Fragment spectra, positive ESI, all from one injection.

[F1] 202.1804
57.0704 = 9, 62.0606 = 204 = C2H8NO+ (loss of C9H16O), 63.0734 = 8, 72.0811 = 10, 85.0650 = 33 = C5H9O+ (loss of C6H15NO), 102.0916 = 540 = C5H12NO+ (loss of C6H12O), 103.0952 = 10, 111.9685 = 28, 123.1170 = 32 = C9H15+ (loss of C2H9NO2), 128.1436 = 16, 129.1473 = 8, 129.9791 = 16, 146.1181 = 16, 202.1807 = 999 = C11H24NO2+ precursor
Result: [M+H]+ of C11H23NO2, probably 4-Hydroxy-1-(2-hydroxyethyl)-2,2,6,6-tetramethylpiperidine, CC1(C)CC(O)CC(C)(C)N1CCO. Class: Piperidines. tR 11.8 min.
Structure candidates for C11H23NO2 [M+H]+, most likely first: 4-Hydroxy-1-(2-hydroxyethyl)-2,2,6,6-tetramethylpiperidine, CC1(C)CC(O)CC(C)(C)N1CCO 78% | 1-(2-hydroxyethyl)-2,2,5,6-tetramethylpiperidin-4-ol, CC1C(O)CC(C)(C)N(CCO)C1C 4% | 1-(2-hydroxyethyl)-2,2,5,5-tetramethylpiperidin-4-ol, CC1(C)CN(CCO)C(C)(C)CC1O 4% | not listed 14%

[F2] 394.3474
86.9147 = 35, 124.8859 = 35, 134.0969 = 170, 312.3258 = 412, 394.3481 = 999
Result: Tentative composition C28H44N+. tR 9.8 min.

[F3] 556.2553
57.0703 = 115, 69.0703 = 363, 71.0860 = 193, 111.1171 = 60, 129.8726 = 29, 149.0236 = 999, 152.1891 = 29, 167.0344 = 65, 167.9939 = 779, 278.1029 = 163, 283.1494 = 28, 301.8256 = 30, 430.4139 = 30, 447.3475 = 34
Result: By mass alone: 111.1171 C8H15+, 71.0860 C5H11+, 69.0703 C5H9+, 57.0703 C4H9+. tR 9.3 min.

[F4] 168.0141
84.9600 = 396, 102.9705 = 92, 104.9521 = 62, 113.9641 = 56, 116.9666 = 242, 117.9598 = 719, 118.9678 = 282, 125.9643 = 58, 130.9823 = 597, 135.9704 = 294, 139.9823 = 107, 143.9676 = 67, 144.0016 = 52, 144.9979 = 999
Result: Likely inorganic or metal-containing ion. tR 12.1 min.

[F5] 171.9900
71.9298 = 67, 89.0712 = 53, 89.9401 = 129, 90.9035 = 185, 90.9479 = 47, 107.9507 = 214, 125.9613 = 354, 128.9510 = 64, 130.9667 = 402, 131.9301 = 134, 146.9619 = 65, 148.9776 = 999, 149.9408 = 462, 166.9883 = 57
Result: Likely inorganic or metal-containing ion. tR 12.1 min.

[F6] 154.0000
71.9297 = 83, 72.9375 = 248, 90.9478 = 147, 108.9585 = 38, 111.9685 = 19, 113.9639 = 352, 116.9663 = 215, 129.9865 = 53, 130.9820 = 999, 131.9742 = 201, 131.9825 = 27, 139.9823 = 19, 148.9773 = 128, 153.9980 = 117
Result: Likely inorganic or metal-containing ion. tR 12.3 min.

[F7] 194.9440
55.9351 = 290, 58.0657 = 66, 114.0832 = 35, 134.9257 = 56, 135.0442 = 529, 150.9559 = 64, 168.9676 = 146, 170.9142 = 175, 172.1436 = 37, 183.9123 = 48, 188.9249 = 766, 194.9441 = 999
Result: Likely inorganic or metal-containing ion. tR 12.5 min.

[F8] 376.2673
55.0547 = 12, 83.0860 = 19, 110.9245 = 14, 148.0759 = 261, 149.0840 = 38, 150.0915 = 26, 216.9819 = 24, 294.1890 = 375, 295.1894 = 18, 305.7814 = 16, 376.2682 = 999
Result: Candidate ion formulas, none certain: C23H38NOS+, score 0.33. By mass alone: 150.0915 C9H12NO+, 83.0860 C6H11+. tR 9.3 min.

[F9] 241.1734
52.0545 = 23, 55.0548 = 25, 77.0173 = 23, 83.0859 = 192 = C6H11+ (loss of C7H14N2S), 100.1123 = 870 = C6H14N+ (loss of C7H11NS), 136.8907 = 21, 159.0953 = 35 = C7H15N2S+ (loss of C6H10), 165.9839 = 26, 208.8843 = 103, 231.8999 = 94, 236.8796 = 102, 241.1736 = 999 = C13H25N2S+ precursor
Result: Tentatively N,N'-Dicyclohexylthiourea, S=C(NC1CCCCC1)NC1CCCCC1 (C13H24N2S, [M+H]+). Class: Thioureas. tR 9.5 min.
Structure candidates for C13H24N2S [M+H]+, most likely first: N,N'-Dicyclohexylthiourea, S=C(NC1CCCCC1)NC1CCCCC1 63% | not listed 37%

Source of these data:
Organism or sample type: Mus musculus
Acquired on: Q Exactive
Material: duodenum
Method: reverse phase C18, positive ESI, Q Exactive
Extract: methanol-water (1:1)
Study: ABX 3D Mouse Plates 1-16
